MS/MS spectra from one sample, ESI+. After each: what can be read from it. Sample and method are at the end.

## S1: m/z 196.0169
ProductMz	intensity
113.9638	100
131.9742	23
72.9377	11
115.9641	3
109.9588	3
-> Reads as inorganic or metal-containing ion. (p = 0.80). tR 862 s.

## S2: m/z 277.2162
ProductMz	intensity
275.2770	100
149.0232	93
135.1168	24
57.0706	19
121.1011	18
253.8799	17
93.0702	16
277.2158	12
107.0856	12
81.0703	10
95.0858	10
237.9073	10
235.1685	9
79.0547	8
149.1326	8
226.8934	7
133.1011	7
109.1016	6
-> Ion formula C18H29O2+; adduct and structure open. Some main peaks are unassigned, so the spectrum may be mixed. tR 862 s.

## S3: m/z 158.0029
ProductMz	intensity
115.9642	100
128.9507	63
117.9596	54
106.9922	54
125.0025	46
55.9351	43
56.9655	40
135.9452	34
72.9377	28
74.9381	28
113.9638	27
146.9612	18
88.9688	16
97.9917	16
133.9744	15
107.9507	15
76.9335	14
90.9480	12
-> Reads as inorganic or metal-containing ion. (p = 0.80). tR 862 s.

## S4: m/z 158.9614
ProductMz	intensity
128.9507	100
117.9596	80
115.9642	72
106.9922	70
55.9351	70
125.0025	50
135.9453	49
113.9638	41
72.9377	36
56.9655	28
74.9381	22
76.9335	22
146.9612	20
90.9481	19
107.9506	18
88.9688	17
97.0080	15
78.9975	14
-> Reads as inorganic or metal-containing ion. (p = 0.80). tR 863 s.

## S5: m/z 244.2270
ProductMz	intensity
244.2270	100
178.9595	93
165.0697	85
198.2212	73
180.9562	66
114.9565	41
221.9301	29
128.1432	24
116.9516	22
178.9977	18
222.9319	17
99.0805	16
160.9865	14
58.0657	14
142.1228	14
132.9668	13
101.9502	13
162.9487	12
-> C14H30NO2+; most likely C14H29NO2 as [M+H]+. No structure assigned. Some main peaks are unassigned, so the spectrum may be mixed. tR 863 s.

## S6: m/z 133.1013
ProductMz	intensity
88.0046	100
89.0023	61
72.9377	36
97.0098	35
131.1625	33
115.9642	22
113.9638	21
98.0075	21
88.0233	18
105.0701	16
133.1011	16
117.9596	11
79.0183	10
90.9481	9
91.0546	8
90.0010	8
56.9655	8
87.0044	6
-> Best ion formula, uncertain: C10H13+. This spectrum alone may not be enough to confirm it. Some main peaks are unassigned, so the spectrum may be mixed. tR 863 s.

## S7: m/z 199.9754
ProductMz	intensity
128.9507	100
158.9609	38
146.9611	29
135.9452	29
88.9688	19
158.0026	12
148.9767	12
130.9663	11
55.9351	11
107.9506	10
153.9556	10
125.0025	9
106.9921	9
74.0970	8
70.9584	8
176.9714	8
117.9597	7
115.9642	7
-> Reads as inorganic or metal-containing ion. (p = 0.80). tR 863 s.

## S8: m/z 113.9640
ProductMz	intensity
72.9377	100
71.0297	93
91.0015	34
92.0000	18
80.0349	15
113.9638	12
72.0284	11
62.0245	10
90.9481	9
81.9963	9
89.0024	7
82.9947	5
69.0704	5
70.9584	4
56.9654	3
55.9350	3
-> Likely iron adduct ion: FeC2H4NO+. A better scan would help confirm this. (p = 0.93). tR 864 s.

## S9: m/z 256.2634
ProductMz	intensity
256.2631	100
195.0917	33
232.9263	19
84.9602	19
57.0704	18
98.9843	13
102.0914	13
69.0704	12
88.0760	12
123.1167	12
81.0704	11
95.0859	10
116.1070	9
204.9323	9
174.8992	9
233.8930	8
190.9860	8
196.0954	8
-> Ion formula C16H34NO+; adduct and structure open. tR 864 s.

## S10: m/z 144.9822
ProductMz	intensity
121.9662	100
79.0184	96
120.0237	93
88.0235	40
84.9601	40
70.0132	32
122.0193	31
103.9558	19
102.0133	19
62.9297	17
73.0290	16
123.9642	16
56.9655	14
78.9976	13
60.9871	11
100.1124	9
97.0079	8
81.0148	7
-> Losses from the precursor: C2H4O2 to 84.9601. tR 864 s.

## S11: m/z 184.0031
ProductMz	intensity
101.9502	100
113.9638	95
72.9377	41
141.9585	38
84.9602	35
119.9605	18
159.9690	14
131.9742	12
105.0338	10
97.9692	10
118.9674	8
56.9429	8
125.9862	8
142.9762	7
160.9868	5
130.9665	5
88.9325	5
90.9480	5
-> Reads as inorganic or metal-containing ion. (p = 0.80). tR 865 s.

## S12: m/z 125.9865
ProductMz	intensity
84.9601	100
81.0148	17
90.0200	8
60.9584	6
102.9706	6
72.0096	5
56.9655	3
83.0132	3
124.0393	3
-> Reads as inorganic or metal-containing ion. A better scan would help confirm this. (p = 0.78). tR 865 s.

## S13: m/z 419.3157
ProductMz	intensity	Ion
71.0862	100	C5H11+
149.0230	83	C8H5O3+
85.1016	64	C6H13+
57.0706	59	C4H9+
150.0265	10
105.0697	8	C8H9+
310.8018	7
214.1610	7
212.1184	6
102.1030	6
87.0447	6	C4H7O2+
65.9073	5
51.9956	4
-> C26H43O4+; most likely C26H42O4 as [M+H]+. No structure assigned. Class: Benzene and substituted derivatives. (p = 0.97). tR 866 s.
Possible structures for C26H42O4 [M+H]+ (probability): 0.30 Diisononyl phthalate, CC(C)CCCCCCOC(=O)c1ccccc1C(=O)OCCCCCCC(C)C | 0.05 Bis(3,5,5-trimethylhexyl) phthalate, CC(CCOC(=O)c1ccccc1C(=O)OCCC(C)CC(C)(C)C)CC(C)(C)C | 0.03 bis(2,4-dimethylheptyl) benzene-1,2-dicarboxylate, CCCC(C)CC(C)COC(=O)c1ccccc1C(=O)OCC(C)CC(C)CCC | 0.62 something else

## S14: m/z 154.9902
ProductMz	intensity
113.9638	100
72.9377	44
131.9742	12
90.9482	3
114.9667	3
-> Reads as inorganic or metal-containing ion. (p = 0.80). tR 867 s.

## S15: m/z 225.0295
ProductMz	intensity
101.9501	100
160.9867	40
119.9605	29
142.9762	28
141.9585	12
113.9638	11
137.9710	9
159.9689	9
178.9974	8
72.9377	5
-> Reads as inorganic or metal-containing ion. (p = 0.80). tR 867 s.

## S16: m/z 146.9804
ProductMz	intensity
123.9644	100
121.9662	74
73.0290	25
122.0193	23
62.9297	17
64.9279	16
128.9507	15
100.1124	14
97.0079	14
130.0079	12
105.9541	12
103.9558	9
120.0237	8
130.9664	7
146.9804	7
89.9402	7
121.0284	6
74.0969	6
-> No confident match or formula. tR 867 s.

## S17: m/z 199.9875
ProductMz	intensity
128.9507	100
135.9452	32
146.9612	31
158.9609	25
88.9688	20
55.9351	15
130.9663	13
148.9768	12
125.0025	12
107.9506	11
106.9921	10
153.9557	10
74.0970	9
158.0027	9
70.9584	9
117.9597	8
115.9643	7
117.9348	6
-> Reads as inorganic or metal-containing ion. (p = 0.80). tR 867 s.

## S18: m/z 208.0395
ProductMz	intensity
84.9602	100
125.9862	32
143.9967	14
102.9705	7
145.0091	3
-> Reads as inorganic or metal-containing ion. (p = 0.80). tR 867 s.

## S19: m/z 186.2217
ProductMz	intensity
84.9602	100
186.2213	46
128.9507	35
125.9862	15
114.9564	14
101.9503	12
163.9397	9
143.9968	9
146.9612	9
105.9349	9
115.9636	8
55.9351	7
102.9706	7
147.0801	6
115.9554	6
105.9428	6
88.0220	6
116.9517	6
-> Reads as inorganic or metal-containing ion. (p = 0.80). tR 868 s.

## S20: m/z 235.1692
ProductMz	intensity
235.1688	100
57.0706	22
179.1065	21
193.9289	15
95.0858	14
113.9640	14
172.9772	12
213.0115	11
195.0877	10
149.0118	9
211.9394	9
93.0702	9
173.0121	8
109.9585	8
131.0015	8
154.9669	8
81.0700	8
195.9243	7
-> Ion formula C15H23O2+; adduct and structure open. tR 868 s.

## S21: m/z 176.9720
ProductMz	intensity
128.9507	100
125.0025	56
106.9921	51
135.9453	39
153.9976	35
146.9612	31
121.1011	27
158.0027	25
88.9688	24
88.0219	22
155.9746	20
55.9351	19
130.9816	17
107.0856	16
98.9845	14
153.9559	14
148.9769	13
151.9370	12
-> Losses from the precursor: CO to 148.9769, CH2O to 146.9612. tR 868 s.

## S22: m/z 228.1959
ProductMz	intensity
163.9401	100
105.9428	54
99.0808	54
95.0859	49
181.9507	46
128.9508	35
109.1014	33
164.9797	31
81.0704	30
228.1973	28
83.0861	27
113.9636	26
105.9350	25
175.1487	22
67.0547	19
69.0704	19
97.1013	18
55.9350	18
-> Ion formula C13H26NO2+; adduct and structure open. tR 868 s.

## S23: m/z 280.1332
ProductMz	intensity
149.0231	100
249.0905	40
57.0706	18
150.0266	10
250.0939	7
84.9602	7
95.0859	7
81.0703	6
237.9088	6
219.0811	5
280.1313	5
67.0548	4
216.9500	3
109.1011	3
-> Ion formula C18H18NO2+; adduct and structure open. A better scan would help confirm this. Some main peaks are unassigned, so the spectrum may be mixed. tR 868 s.

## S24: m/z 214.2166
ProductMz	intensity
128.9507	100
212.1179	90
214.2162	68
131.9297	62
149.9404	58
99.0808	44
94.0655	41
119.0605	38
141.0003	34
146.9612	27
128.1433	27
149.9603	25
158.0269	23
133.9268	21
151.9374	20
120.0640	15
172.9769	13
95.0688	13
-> Best ion formula, uncertain: C13H28NO+. Some main peaks are unassigned, so the spectrum may be mixed. tR 868 s.

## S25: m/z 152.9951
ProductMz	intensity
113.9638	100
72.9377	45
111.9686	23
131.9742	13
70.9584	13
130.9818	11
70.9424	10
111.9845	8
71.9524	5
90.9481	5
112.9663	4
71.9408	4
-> Reads as inorganic or metal-containing ion. (p = 0.80). tR 870 s.

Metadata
Source: Nelumbo nucifera
Mass spectrometer: Q Exactive
Study design: Lotus leaf (Nelumbinis Folium) was analysed by LC-MS/MS for a GNPS molecular networking workshop.
This injection: method: Q Exactive; material: leaf
Project: Workshop molecular network
